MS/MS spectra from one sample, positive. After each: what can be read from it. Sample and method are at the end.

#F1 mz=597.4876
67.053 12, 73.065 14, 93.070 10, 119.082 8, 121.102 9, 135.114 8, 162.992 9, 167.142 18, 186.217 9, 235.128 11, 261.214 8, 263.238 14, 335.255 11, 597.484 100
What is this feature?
Fragments with one fitting formula: 121.102 C9H13+, 93.070 C7H9+. No confident formula. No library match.

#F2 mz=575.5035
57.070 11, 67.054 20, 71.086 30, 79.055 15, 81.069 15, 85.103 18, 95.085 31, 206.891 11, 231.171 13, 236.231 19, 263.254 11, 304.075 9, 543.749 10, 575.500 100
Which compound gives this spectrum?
Tentative composition C37H67O4+.
Annotated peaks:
  57.070 = C4H9+
  67.054 = C5H7+
  71.086 = C5H11+
  79.055 = C6H7+
  81.069 = C6H9+
  95.085 = C7H11+
  575.500 = C37H67O4+ precursor

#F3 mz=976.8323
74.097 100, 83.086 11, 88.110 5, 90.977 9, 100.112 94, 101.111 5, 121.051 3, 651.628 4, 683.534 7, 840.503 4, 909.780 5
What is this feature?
Tentative composition C63H110NO6+. (p = 0.80).
Annotated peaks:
  74.097 = C4H12N+
  83.086 = C6H11+
  100.112 = C6H14N+

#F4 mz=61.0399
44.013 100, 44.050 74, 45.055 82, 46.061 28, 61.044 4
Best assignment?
Tentative composition CH5N2O+.

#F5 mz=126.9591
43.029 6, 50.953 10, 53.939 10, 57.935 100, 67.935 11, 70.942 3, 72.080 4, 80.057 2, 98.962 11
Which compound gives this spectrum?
Likely inorganic or metal-containing ion. (p = 0.80).

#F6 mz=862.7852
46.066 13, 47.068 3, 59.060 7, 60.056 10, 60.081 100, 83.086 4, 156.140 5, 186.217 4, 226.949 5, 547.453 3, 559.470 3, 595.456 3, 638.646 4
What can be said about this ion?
Tentative composition C54H104NO6+. (p = 0.68).
Annotated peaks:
  46.066 = C2H8N+
  60.081 = C3H10N+
  83.086 = C6H11+

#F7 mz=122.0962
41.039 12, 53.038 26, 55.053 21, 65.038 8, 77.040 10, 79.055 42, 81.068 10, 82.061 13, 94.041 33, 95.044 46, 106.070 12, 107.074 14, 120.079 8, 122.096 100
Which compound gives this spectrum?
Ion formula C8H12N+; adduct and structure open. Likely class: Pyridines and derivatives. (p = 0.99).
Annotated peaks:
  41.039 = C3H5+ loss of C5H7N
  53.038 = C4H5+ loss of C4H7N
  55.053 = C4H7+ loss of C4H5N
  65.038 = C5H5+ loss of C3H7N
  79.055 = C6H7+ loss of C2H5N
  81.068 = C6H9+ loss of C2H3N
  122.096 = C8H12N+ precursor

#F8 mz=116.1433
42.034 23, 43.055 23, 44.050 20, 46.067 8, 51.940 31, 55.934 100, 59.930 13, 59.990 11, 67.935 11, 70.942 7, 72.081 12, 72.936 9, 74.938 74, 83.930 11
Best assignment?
C7H18N+; most likely C7H17N as [M+H]+. No structure assigned. Much of the strong signal is not assigned to this ion.

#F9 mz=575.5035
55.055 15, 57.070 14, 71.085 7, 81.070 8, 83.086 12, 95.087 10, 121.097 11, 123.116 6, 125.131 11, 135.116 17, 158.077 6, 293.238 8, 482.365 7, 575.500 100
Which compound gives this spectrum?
Tentative composition C37H67O4+. A better scan would help confirm this.

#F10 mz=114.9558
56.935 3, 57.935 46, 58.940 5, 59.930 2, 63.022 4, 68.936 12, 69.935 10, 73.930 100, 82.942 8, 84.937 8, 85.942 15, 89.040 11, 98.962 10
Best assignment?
Likely inorganic or metal-containing ion. (p = 0.80).

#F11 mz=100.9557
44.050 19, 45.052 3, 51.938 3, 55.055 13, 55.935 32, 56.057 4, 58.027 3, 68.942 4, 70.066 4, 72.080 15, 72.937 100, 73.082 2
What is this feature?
Likely inorganic or metal-containing ion. A better scan would help confirm this. (p = 0.78).

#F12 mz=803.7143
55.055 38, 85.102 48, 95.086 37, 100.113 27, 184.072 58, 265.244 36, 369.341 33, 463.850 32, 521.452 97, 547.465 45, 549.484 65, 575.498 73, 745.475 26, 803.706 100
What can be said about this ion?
Fragments with one fitting formula: 95.086 C7H11+, 85.102 C6H13+, 55.055 C4H7+. No confident formula. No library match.

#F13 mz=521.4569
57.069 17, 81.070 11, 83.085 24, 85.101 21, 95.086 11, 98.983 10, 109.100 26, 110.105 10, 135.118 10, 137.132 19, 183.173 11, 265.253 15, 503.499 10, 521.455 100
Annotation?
Fragments with one fitting formula: 137.132 C10H17+, 135.118 C10H15+, 95.086 C7H11+, 85.101 C6H13+, 83.085 C6H11+, 81.070 C6H9+, 57.069 C4H9+. No confident formula. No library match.

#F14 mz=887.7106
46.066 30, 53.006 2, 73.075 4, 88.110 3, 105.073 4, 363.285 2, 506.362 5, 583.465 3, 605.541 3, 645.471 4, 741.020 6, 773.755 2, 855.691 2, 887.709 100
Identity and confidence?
Fragments with one fitting formula: 73.075 C3H9N2+, 46.066 C2H8N+. No confident formula. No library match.

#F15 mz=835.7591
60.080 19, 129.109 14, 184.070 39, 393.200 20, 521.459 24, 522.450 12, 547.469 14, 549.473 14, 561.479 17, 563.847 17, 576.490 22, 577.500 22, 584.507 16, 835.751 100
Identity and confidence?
Fragments with one fitting formula: 60.080 C3H10N+. No confident formula. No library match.

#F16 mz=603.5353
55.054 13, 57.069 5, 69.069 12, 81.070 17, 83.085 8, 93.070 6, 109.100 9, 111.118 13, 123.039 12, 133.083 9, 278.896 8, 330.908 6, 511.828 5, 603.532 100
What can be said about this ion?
Tentative composition C39H71O4+. (p = 0.50).
Annotated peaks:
  55.054 = C4H7+
  57.069 = C4H9+
  69.069 = C5H9+
  81.070 = C6H9+
  83.085 = C6H11+
  93.070 = C7H9+
  109.100 = C8H13+
  111.118 = C8H15+
  603.532 = C39H71O4+ precursor

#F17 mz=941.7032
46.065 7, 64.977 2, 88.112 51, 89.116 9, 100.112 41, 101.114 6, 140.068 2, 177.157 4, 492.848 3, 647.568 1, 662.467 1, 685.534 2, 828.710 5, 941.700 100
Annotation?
Fragments with one fitting formula: 100.112 C6H14N+, 88.112 C5H14N+, 46.065 C2H8N+. No confident formula. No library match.

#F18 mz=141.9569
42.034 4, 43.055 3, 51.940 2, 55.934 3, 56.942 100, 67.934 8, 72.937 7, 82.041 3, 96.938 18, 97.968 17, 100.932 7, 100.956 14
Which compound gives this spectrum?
Likely inorganic or metal-containing ion. (p = 0.80).

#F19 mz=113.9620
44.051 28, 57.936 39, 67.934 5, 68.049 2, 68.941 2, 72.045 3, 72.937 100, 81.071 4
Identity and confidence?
Likely inorganic or metal-containing ion. (p = 0.80).

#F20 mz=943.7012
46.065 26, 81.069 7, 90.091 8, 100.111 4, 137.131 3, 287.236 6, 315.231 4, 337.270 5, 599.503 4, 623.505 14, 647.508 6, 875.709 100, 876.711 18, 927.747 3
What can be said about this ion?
Fragments with one fitting formula: 90.091 C4H12NO+, 46.065 C2H8N+. No confident formula. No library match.

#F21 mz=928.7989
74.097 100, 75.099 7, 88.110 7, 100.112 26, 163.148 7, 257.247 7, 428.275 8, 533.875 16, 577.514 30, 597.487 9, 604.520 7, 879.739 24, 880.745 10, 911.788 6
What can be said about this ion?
Fragments with one fitting formula: 163.148 C12H19+, 100.112 C6H14N+, 74.097 C4H12N+. No confident formula. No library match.

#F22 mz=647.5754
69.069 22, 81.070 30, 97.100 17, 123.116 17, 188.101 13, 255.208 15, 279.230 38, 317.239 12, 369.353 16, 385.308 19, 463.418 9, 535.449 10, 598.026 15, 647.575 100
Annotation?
Tentative composition C45H75O2+.

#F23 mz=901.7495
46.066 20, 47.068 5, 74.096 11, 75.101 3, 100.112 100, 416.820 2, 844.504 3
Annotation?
Fragments with one fitting formula: 100.112 C6H14N+, 74.096 C4H12N+, 46.066 C2H8N+. No confident formula. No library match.

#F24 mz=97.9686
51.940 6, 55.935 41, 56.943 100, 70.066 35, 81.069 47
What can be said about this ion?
Likely inorganic or metal-containing ion. (p = 0.80).

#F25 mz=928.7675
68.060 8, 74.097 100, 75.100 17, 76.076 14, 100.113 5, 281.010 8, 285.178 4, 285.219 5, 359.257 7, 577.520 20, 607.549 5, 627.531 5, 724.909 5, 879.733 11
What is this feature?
Fragments with one fitting formula: 100.113 C6H14N+, 76.076 C3H10NO+, 74.097 C4H12N+. No confident formula. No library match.

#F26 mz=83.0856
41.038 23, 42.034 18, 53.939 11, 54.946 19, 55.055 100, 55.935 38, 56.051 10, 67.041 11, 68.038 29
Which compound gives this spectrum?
Ion formula C6H11+; adduct and structure open. A better scan would help confirm this.

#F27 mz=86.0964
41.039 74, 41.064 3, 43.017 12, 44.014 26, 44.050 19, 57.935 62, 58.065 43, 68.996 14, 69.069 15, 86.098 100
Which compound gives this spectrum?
Mass differences fit NH3 to 69.069, C2H4 to 58.065, C3H6 to 44.050, C2H7N to 41.039. Fragments with one fitting formula: 69.069 C5H9+, 58.065 C3H8N+, 44.050 C2H6N+, 41.039 C3H5+. No confident formula. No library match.

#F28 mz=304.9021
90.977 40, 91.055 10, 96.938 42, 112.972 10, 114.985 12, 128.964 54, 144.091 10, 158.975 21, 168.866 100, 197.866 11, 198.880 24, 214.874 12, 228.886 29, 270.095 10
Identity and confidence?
Tentative composition C8H8Cl3O2S2+. Much of the strong signal is not assigned to this ion.

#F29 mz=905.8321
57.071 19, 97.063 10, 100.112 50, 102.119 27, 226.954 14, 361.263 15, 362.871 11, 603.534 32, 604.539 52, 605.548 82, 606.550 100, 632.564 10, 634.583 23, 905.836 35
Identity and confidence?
Fragments with one fitting formula: 100.112 C6H14N+, 57.071 C4H9+. No confident formula. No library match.

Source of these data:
Sample origin: Homo sapiens
Instrument: 6545 Q-TOF LC/MS
Study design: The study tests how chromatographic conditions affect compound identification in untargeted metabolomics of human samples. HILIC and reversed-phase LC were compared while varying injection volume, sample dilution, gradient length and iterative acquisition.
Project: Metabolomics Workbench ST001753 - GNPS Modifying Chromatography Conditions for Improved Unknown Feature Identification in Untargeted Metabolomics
Tags: GNPS
MassIVE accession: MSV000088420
